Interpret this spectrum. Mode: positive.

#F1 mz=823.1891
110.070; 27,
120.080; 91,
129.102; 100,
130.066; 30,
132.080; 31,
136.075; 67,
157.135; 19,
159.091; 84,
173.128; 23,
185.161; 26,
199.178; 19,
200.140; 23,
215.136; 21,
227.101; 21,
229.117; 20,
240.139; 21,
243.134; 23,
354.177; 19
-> Fragments with one fitting formula: 157.135 C8H17N2O+. Retention 7.7 min.

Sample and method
Organism: Homo sapiens
Instrument: maXis
Study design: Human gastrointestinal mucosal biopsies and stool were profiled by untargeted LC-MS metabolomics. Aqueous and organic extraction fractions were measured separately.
Method: aqueous extract, maXis
Material: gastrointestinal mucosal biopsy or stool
Data set: Human dataset
Tags: Human, Gastrointestinal tract
Accession: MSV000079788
